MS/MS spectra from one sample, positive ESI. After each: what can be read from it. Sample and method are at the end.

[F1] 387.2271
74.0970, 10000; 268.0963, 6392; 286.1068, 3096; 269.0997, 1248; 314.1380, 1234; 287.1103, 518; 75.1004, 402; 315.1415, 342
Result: Ion C22H31N2O4+, likely [M+H]+ of C22H30N2O4; structure open. (p = 0.90). Eluted at 280 s.
Peak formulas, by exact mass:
- 74.0970 C4H12N+
- 286.1068 C16H16NO4+
- 314.1380 C18H20NO4+

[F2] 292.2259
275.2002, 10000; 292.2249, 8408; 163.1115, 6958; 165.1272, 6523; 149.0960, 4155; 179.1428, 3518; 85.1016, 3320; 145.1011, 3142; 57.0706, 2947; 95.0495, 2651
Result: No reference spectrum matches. Candidate ion formulas, none certain: C18H30NO2+ (91% of fragment height). Assuming C18H30NO2+: fragments: 275.2002 C18H27O2+, 179.1428 C12H19O+, 165.1272 C11H17O+, 163.1115 C11H15O+, 149.0960 C10H13O+, 145.1011 C11H13+, 95.0495 C6H7O+, 85.1016 C6H13+, 57.0706 C4H9+. Precursor loses NH3 to 275.2002. Eluted at 280 s.

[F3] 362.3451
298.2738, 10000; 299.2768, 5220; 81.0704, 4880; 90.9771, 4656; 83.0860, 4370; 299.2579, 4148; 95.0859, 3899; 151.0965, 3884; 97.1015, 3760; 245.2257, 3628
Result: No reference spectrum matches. No confident formula. Fragments with one fitting formula: 151.0965 C6H15O4+, 97.1015 C7H13+, 95.0859 C7H11+, 83.0860 C6H11+, 81.0704 C6H9+. Eluted at 280 s.

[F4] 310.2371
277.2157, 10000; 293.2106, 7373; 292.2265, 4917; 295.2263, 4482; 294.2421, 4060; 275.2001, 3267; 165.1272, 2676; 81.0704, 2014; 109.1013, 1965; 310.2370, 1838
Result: Tentative composition C18H32NO3+. (p = 0.81). Eluted at 282 s.
Peak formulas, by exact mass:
- 81.0704 C6H9+
- 109.1013 C8H13+
- 165.1272 C11H17O+
- 275.2001 C18H27O2+
- 292.2265 C18H30NO2+
- 293.2106 C18H29O3+
- 310.2370 C18H32NO3+ (precursor)

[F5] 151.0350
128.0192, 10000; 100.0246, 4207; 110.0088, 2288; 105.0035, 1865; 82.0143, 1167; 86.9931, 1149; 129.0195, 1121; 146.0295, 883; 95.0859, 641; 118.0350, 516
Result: Likely magnesium adduct ion: MgC5H7N2O2+. (p = 0.79). Eluted at 283 s.

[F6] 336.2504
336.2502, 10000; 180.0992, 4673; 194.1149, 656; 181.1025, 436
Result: Tentative composition C18H35NNaO3+. A better scan would help confirm this. (p = 0.73). Eluted at 284 s.
Possible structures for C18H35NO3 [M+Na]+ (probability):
- N-palmitoylglycine, CCCCCCCCCCCCCCCC(=O)NCC(=O)O 33%
- 9-(nonanoylamino)nonanoic Acid, CCCCCCCCC(=O)NCCCCCCCCC(=O)O 4%
- other 63%
Peak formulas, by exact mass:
- 180.0992 C8H15NNaO2+
- 194.1149 C9H17NNaO2+
- 336.2502 C18H35NNaO3+ (precursor)

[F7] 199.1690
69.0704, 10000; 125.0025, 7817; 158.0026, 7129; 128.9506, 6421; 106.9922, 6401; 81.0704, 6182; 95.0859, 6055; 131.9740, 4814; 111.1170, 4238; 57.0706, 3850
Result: Ion C12H23O2+, likely [M+H]+ of C12H22O2; structure open. (p = 0.89). Eluted at 284 s.
Peak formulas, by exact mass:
- 57.0706 C4H9+
- 69.0704 C5H9+
- 81.0704 C6H9+
- 95.0859 C7H11+
- 111.1170 C8H15+

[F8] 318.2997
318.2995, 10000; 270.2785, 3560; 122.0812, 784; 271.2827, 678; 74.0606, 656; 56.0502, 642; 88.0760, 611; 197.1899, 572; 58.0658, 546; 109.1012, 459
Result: Tentative composition C18H40NO3+. (p = 0.83). Eluted at 284 s.
Peak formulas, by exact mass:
- 56.0502 C3H6N+
- 58.0658 C3H8N+
- 74.0606 C3H8NO+
- 88.0760 C4H10NO+
- 109.1012 C8H13+
- 122.0812 C4H12NO3+
- 318.2995 C18H40NO3+ (precursor)

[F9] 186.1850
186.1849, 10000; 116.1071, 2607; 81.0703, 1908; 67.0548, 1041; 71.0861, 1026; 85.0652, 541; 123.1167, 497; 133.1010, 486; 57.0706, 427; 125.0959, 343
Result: Ion C11H24NO+, likely [M+H]+ of C11H23NO; structure open. (p = 0.79). Eluted at 285 s.
Peak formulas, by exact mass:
- 57.0706 C4H9+
- 67.0548 C5H7+
- 71.0861 C5H11+
- 81.0703 C6H9+
- 85.0652 C5H9O+
- 116.1071 C6H14NO+
- 123.1167 C9H15+
- 186.1849 C11H24NO+ (precursor)

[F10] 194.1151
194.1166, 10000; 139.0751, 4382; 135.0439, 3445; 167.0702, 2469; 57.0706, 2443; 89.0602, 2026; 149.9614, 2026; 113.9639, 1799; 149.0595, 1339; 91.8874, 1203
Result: The ion is C9H17NNaO2+. Another ion of the same compound would help confirm this. Eluted at 285 s.

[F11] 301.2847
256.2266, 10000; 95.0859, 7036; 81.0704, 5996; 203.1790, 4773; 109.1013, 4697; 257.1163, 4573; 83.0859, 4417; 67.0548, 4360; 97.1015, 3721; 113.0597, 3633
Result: Tentative composition C17H37N2O2+. A better scan would help confirm this. (p = 0.70). Eluted at 286 s.
Peak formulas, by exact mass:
- 67.0548 C5H7+
- 81.0704 C6H9+
- 83.0859 C6H11+
- 95.0859 C7H11+
- 97.1015 C7H13+
- 109.1013 C8H13+
- 113.0597 C6H9O2+
- 256.2266 C15H30NO2+

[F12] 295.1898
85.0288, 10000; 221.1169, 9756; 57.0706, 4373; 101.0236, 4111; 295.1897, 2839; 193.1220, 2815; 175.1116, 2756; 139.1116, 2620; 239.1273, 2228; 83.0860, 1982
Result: Ion C17H27O4+, likely [M+H]+ of C17H26O4; structure open. (p = 0.87). Eluted at 287 s.
Peak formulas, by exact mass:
- 57.0706 C4H9+
- 83.0860 C6H11+
- 85.0288 C4H5O2+
- 101.0236 C4H5O3+
- 139.1116 C9H15O+
- 175.1116 C12H15O+
- 193.1220 C12H17O2+
- 221.1169 C13H17O3+
- 239.1273 C13H19O4+
- 295.1897 C17H27O4+ (precursor)

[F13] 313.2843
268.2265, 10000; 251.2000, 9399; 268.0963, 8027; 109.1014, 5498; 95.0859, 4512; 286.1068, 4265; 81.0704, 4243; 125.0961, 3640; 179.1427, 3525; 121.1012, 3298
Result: Tentative composition C18H37N2O2+. Another ion of the same compound would help confirm this. (p = 0.71). Eluted at 287 s.
Peak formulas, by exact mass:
- 81.0704 C6H9+
- 95.0859 C7H11+
- 109.1014 C8H13+
- 121.1012 C9H13+
- 125.0961 C8H13O+
- 268.2265 C16H30NO2+

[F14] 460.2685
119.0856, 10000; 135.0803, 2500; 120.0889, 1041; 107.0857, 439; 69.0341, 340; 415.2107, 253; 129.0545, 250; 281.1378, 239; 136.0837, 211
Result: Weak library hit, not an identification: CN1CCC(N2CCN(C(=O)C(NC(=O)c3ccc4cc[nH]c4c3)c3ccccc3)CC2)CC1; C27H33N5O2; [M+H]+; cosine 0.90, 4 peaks. Candidate ion formulas, none certain: C26H38NO6+ (82% of fragment height). Assuming C26H38NO6+: fragments: 135.0803 C9H11O+, 119.0856 C9H11+, 107.0857 C8H11+. Eluted at 288 s.

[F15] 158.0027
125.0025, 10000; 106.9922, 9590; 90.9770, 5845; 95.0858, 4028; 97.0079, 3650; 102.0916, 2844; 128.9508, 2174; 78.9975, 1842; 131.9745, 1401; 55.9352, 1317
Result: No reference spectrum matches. No confident formula. Eluted at 293 s.

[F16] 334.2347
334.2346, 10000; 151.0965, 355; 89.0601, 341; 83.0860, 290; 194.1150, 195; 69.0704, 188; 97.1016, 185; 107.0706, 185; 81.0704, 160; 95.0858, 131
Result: Tentative composition C18H33NNaO3+. (p = 0.61). Eluted at 294 s.
Peak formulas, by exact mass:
- 69.0704 C5H9+
- 81.0704 C6H9+
- 83.0860 C6H11+
- 95.0858 C7H11+
- 97.1016 C7H13+
- 107.0706 C4H11O3+
- 194.1150 C9H17NNaO2+
- 334.2346 C18H33NNaO3+ (precursor)

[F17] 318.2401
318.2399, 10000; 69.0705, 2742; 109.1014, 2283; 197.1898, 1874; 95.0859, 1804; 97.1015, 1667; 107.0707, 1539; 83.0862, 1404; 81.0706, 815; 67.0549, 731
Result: Tentative composition C18H33NNaO2+. Another ion of the same compound would help confirm this. (p = 0.89). Eluted at 294 s.
Peak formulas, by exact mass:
- 67.0549 C5H7+
- 69.0705 C5H9+
- 81.0706 C6H9+
- 83.0862 C6H11+
- 95.0859 C7H11+
- 97.1015 C7H13+
- 109.1014 C8H13+
- 197.1898 C13H25O+
- 318.2399 C18H33NNaO2+ (precursor)

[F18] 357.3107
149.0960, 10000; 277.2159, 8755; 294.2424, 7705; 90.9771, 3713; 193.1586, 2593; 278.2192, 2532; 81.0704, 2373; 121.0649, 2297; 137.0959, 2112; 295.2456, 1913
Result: Tentative composition C20H41N2O3+. Another ion of the same compound would help confirm this. (p = 0.70). Eluted at 294 s.
Peak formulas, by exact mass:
- 81.0704 C6H9+
- 121.0649 C8H9O+
- 137.0959 C9H13O+
- 149.0960 C10H13O+
- 193.1586 C13H21O+
- 294.2424 C18H32NO2+

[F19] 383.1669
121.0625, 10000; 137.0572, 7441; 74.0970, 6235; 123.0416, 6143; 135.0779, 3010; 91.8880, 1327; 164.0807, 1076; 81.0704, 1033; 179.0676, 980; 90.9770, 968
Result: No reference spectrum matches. No confident formula. Fragments with one fitting formula: 81.0704 C6H9+, 74.0970 C4H12N+. Eluted at 294 s.

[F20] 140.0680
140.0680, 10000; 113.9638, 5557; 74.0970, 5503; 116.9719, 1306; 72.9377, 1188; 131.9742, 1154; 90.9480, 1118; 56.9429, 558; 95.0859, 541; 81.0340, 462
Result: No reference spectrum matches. No confident formula. Eluted at 296 s.

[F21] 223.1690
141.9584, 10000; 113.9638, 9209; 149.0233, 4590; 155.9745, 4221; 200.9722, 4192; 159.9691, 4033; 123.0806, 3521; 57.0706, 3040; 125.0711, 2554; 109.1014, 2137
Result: Ion C14H23O2+, likely [M+H]+ of C14H22O2; structure open. Some main peaks are unassigned, so the spectrum may be mixed. Eluted at 299 s.

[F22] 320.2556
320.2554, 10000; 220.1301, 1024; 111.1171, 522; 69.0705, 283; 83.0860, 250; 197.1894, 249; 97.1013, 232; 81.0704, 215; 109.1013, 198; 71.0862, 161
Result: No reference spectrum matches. No confident formula. Fragments with one fitting formula: 111.1171 C8H15+, 109.1013 C8H13+, 97.1013 C7H13+, 83.0860 C6H11+, 81.0704 C6H9+, 71.0862 C5H11+, 69.0705 C5H9+. Eluted at 299 s.

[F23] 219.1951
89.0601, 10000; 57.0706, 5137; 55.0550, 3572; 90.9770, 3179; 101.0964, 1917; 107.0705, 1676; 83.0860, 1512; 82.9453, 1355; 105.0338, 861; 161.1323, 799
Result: [M+H]+ of C12H26O3; best candidate, uncertain: 1-[2-(2-butoxyethoxy)ethoxy]butane, CCCCOCCOCCOCCCC. Class: Organooxygen compounds. (p = 0.67). Eluted at 300 s.
Possible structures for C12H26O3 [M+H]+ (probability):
- 1-[2-(2-butoxyethoxy)ethoxy]butane, CCCCOCCOCCOCCCC 67%
- other 33%
Peak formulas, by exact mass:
- 55.0550 C4H7+
- 57.0706 C4H9+
- 83.0860 C6H11+
- 101.0964 C6H13O+
- 107.0705 C4H11O3+

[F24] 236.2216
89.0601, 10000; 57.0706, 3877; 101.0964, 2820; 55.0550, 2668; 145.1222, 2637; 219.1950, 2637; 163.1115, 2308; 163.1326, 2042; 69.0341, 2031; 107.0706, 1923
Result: Likely 1-[2-(2-butoxyethoxy)ethoxy]butane, CCCCOCCOCCOCCCC (C12H26O3, [M+NH4]+). Class: Organooxygen compounds. (p = 0.73). Eluted at 300 s.
Possible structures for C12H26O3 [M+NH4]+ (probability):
- 1-[2-(2-butoxyethoxy)ethoxy]butane, CCCCOCCOCCOCCCC 73%
- other 27%
Peak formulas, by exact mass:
- 55.0550 C4H7+
- 57.0706 C4H9+ (piece *CCCC)
- 69.0341 C4H5O+
- 101.0964 C6H13O+ (piece *CCOCCCC)
- 107.0706 C4H11O3+
- 163.1326 C8H19O3+ (piece *OCCOCCOCCCC)
- 219.1950 C12H27O3+

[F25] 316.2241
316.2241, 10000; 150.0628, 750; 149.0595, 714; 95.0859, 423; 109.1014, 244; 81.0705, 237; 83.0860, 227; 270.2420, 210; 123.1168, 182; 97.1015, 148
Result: The ion is C18H31NNaO2+. Another ion of the same compound would help confirm this. (p = 0.96). Eluted at 303 s.
Peak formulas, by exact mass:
- 81.0705 C6H9+
- 83.0860 C6H11+
- 95.0859 C7H11+
- 97.1015 C7H13+
- 109.1014 C8H13+
- 123.1168 C9H15+
- 149.0595 C9H9O2+
- 316.2241 C18H31NNaO2+ (precursor)

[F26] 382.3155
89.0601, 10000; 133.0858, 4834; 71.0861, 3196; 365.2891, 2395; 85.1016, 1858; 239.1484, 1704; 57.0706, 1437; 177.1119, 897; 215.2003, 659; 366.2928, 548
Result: Tentatively 3,6,9,12,15-Pentaoxatetracosan-1-ol, CCCCCCCCCOCCOCCOCCOCCOCCO or a related isomer (C19H40O6, [M+NH4]+). Class: Organooxygen compounds. (p = 0.51). Eluted at 303 s.
Possible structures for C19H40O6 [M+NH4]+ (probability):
- 3,6,9,12,15-Pentaoxatetracosan-1-ol, CCCCCCCCCOCCOCCOCCOCCOCCO 37%
- CCC(C)CCCCCOCCOCCOCCOCCOCCO 7%
- CCCCCCC(C)COCCOCCOCCOCCOCCO 7%
- CCCC(C)CCCCOCCOCCOCCOCCOCCO 5%
- CCCCCC(C)CCOCCOCCOCCOCCOCCO 5%
- other 39%
Peak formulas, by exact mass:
- 57.0706 C4H9+
- 71.0861 C5H11+
- 85.1016 C6H13+
- 89.0601 C4H9O2+
- 133.0858 C6H13O3+
- 177.1119 C8H17O4+
- 239.1484 C10H23O6+
- 365.2891 C19H41O6+

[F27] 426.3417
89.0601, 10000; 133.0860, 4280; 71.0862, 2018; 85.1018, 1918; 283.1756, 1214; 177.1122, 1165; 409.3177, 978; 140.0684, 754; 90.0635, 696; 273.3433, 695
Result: Tentatively CCCCCCCCCOCCOCCOCCOCCOCCOCCO or a related isomer (C21H44O7, [M+NH4]+). Class: Organooxygen compounds. (p = 0.51). Eluted at 304 s.
Possible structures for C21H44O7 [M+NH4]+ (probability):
- CCCCCCCCCOCCOCCOCCOCCOCCOCCO 37%
- CC(C)CCCCCCOCCOCCOCCOCCOCCOCCO (in silico) 4%
- other 59%
Peak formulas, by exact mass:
- 71.0862 C5H11+
- 85.1018 C6H13+
- 89.0601 C4H9O2+
- 133.0860 C6H13O3+
- 177.1122 C8H17O4+
- 283.1756 C12H27O7+
- 409.3177 C21H45O7+

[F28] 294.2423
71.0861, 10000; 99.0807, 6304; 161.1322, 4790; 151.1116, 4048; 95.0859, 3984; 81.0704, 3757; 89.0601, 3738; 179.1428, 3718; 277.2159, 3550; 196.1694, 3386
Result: Tentatively the lipid FA 18:3;O amide (C18H31NO2, [M+H]+). (p = 0.51). Eluted at 304 s.
Peak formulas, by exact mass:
- 71.0861 C5H11+
- 81.0704 C6H9+
- 95.0859 C7H11+
- 99.0807 C6H11O+
- 151.1116 C10H15O+
- 161.1322 C12H17+
- 179.1428 C12H19O+
- 196.1694 C12H22NO+
- 277.2159 C18H29O2+

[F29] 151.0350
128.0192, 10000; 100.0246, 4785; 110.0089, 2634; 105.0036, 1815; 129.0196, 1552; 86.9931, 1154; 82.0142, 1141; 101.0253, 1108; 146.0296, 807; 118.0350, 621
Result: Likely magnesium adduct ion: MgC5H7N2O2+. (p = 0.79). Eluted at 306 s.

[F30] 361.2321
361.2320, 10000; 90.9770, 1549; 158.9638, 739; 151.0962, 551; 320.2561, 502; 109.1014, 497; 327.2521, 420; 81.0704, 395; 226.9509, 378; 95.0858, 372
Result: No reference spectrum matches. No confident formula. Fragments with one fitting formula: 109.1014 C8H13+, 95.0858 C7H11+, 81.0704 C6H9+. Eluted at 306 s.

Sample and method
MS platform: Q Exactive
Study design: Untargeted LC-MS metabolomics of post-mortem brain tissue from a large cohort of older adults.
This injection: run type: standard; material: standard mix
Dataset: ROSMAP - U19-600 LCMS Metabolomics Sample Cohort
Tags: brain
Repository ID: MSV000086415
